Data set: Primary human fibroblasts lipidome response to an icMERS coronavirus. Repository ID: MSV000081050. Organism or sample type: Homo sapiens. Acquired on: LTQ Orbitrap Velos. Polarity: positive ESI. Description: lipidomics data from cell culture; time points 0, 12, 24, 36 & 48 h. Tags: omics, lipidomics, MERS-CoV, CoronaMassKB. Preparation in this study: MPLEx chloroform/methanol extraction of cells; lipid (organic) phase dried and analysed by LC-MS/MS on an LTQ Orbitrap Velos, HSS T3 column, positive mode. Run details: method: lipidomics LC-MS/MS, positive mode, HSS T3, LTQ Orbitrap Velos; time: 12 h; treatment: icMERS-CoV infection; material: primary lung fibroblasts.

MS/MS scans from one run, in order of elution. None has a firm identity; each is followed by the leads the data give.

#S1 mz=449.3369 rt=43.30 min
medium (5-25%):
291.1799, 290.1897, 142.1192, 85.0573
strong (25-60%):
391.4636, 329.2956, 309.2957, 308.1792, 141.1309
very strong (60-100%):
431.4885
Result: Tentative composition C26H45N2O4+. This scan alone may not settle the call. Much of the strong signal is not assigned to this ion.

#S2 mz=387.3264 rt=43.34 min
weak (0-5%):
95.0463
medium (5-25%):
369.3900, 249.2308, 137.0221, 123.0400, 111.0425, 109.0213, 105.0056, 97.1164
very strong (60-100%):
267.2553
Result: Ion formula C26H43O2+; adduct and structure open. This scan alone may not settle the call. Much of the strong signal is not assigned to this ion.

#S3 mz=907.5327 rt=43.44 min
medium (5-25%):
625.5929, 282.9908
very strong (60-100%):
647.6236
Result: Ion formula C47H81NaO13P+; adduct and structure open. This scan alone may not settle the call. Much of the strong signal is not assigned to this ion.
